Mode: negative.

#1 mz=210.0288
78.959:100[O3P- metaphosphate] 96.970:3
What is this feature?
[M-H]- of C4H10N3O5P, probably Phosphocreatine, CN(CC(=O)O)C(=N)NP(=O)(O)O. Class: Carboxylic acids and derivatives. Estimated probability 0.75. Observed at 12.6 min. Energy setting: 40.
Candidates for C4H10N3O5P [M-H]-, with the chance of each: Phosphocreatine, CN(CC(=O)O)C(=N)NP(=O)(O)O: 75%; something else: 25%

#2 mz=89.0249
50.920:3 54.068:2 58.946:2 60.993:15[CHO3- loss of C2H4] 89.025:100[precursor]
Which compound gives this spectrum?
Best ion formula, uncertain: C3H5O3-. Estimated probability 0.71. Observed at 12.6 min. Energy setting: 40.
Candidates for C3H6O3 [M-H]-, with the chance of each: monoethyl carbonate, CCOC(=O)O: 27%; 3-methyloxirane-2,2-diol, CC1OC1(O)O: 5%; 2-hydroperoxypropanal, CC(C=O)OO: 5%; something else: 63%

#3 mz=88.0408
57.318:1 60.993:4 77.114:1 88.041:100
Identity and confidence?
Best ion formula, uncertain: C3H6NO2-. Possibly formed in the source. Observed at 12.7 min. Energy setting: 40.

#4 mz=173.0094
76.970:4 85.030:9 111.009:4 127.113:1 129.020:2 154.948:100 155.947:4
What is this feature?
The ion is C6H5O6-. Another ion of the same compound would help confirm this. Much of the strong signal is not assigned to this ion. The spectrum may be mixed. Observed at 12.7 min. Energy setting: 40.

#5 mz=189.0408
59.014:47[C2H3O2-] 78.959:57 87.009:26[C3H3O3-] 99.009:26[C4H3O3- loss of C3H6O3] 101.061:82[C5H9O2- loss of C2O4] 103.065:48 111.009:54[C5H3O3- loss of C2H6O3] 127.040:82[C6H7O3- loss of CH2O3] 129.045:74 173.035:100
What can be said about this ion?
Likely formula C7H10O6 ([M-H]-, ion C7H9O6-). Estimated probability 0.99. Observed at 12.8 min. Energy setting: 40.

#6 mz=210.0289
78.959:100[O3P- metaphosphate] 96.970:3 120.981:1
Identity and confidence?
[M-H]- of C4H10N3O5P, probably Phosphocreatine, CN(CC(=O)O)C(=N)NP(=O)(O)O. Estimated probability 0.75. Observed at 12.8 min. Energy setting: 40.
Candidates for C4H10N3O5P [M-H]-, with the chance of each: Phosphocreatine, CN(CC(=O)O)C(=N)NP(=O)(O)O: 75%; something else: 25%

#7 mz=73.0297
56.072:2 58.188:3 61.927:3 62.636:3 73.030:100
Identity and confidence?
The ion is C3H5O2-. A better scan would help confirm this. Observed at 12.8 min. Energy setting: 40.

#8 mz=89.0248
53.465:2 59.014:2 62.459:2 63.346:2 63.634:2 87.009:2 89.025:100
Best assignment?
Likely formula C3H6O3 ([M-H]-, ion C3H5O3-). Observed at 12.8 min. Energy setting: 40.

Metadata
Source: Mus musculus
MS platform: Thermo Q Exactive Plus Orbitrap
Treatment: untreated
Genotype: wild type
Material: bone marrow-derived macrophages
Sample: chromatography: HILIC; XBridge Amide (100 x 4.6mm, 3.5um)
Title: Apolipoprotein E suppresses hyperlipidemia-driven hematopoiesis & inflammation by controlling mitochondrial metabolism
